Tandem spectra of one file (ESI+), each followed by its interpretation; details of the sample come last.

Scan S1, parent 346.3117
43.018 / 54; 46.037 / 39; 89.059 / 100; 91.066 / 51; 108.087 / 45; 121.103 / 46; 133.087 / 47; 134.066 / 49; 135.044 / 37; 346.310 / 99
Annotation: Low-mass fragments fit 89.059 C4H9O2+, 43.018 C2H3O+. No formula scored well. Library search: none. It comes off at 98 s.

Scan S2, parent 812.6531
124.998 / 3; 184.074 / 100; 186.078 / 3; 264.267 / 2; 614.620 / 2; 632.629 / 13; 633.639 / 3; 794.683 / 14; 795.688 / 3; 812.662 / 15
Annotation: Best ion formula, uncertain: C47H91NO7P+. (p = 0.53). It comes off at 100 s.

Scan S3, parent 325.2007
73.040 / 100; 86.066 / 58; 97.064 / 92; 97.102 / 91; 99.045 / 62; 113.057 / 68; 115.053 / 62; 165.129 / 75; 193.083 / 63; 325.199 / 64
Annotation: Low-mass fragments fit 99.045 C5H7O2+, 73.040 C2H5N2O+. No formula scored well. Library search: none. It comes off at 104 s.

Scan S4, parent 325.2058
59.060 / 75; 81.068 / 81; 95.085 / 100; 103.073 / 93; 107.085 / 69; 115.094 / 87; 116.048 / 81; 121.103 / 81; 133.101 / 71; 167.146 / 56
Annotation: Low-mass fragments fit 133.101 C10H13+, 95.085 C7H11+, 59.060 C2H7N2+. No formula scored well. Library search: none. It comes off at 105 s.

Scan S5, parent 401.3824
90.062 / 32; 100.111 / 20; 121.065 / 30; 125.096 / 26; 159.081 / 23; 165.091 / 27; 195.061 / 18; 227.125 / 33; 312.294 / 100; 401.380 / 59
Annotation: Low-mass fragments fit 100.111 C6H14N+. No formula scored well. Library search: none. It comes off at 108 s.

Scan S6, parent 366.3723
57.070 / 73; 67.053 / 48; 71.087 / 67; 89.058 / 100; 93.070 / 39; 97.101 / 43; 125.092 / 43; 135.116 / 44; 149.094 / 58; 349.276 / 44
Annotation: Best ion formula, uncertain: C24H48NO+. Much of the strong signal is not assigned to this ion. It comes off at 119 s.

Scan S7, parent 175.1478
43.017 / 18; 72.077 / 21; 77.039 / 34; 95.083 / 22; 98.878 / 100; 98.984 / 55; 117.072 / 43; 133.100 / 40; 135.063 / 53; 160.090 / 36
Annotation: Best ion formula, uncertain: C13H19+. This spectrum alone may not be enough to confirm it. Much of the strong signal is not assigned to this ion. It comes off at 123 s.

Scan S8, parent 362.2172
43.019 / 100 [C2H3O+]; 45.043 / 44; 55.054 / 27 [C4H7+]; 70.077 / 26; 71.048 / 82 [C4H7O+]; 83.048 / 26; 85.029 / 54 [C4H5O2+]; 97.064 / 59 [C6H9O+]; 99.043 / 63; 178.087 / 24 [C10H12NO2+]
Annotation: Best ion formula, uncertain: C17H32NO7+. This spectrum alone may not be enough to confirm it. (p = 0.63). It comes off at 155 s.

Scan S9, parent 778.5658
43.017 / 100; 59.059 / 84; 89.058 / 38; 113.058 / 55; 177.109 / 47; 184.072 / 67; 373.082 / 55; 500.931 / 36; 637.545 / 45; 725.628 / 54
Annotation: Neutral losses: C2H8NO4P to 637.545. Low-mass fragments fit 59.059 C2H7N2+, 43.017 C2H3O+. No formula scored well. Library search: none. It comes off at 156 s.

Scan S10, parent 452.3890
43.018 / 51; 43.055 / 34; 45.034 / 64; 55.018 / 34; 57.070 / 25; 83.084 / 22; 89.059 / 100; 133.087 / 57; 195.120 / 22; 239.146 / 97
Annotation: Low-mass fragments fit 89.059 C4H9O2+, 57.070 C4H9+, 55.018 C3H3O+, 45.034 C2H5O+, 43.055 C3H7+, 43.018 C2H3O+. No formula scored well. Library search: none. It comes off at 168 s.

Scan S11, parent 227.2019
43.019 / 78 [C2H3O+]; 55.055 / 88 [C4H7+]; 56.051 / 62; 67.054 / 47 [C5H7+]; 69.069 / 46 [C5H9+]; 73.040 / 33; 81.070 / 100 [C6H9+]; 93.069 / 73 [C7H9+]; 97.099 / 46; 210.185 / 38
Annotation: Best ion formula, uncertain: C14H27O2+. (p = 0.71). It comes off at 169 s.

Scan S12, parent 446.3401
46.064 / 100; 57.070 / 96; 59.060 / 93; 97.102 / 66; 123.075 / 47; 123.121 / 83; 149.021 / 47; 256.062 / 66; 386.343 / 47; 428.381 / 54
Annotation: Low-mass fragments fit 97.102 C7H13+, 59.060 C2H7N2+, 57.070 C4H9+, 46.064 C2H8N+. No formula scored well. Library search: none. It comes off at 173 s.

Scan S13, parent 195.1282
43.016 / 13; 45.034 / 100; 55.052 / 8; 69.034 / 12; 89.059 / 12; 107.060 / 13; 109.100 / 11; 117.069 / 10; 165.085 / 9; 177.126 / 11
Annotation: Low-mass fragments fit 45.034 C2H5O+. No formula scored well. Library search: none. It comes off at 186 s.

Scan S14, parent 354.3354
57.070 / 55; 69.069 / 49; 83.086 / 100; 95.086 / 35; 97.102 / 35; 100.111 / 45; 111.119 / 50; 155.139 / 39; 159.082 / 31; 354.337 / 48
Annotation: Low-mass fragments fit 100.111 C6H14N+, 97.102 C7H13+, 95.086 C7H11+, 83.086 C6H11+, 69.069 C5H9+, 57.070 C4H9+. No formula scored well. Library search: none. It comes off at 190 s.

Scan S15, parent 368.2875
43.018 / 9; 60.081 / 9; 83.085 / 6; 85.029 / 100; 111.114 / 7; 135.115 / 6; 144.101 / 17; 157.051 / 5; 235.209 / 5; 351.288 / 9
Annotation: Low-mass fragments fit 85.029 C4H5O2+, 83.085 C6H11+, 60.081 C3H10N+, 43.018 C2H3O+. No formula scored well. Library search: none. It comes off at 192 s.

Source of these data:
Organism: Homo sapiens
Instrument: 6545 Q-TOF LC/MS
Sample metadata: dose: 2 uL injection
Title: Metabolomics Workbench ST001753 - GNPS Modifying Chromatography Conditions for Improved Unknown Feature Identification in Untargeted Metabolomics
Tags: GNPS
Accession: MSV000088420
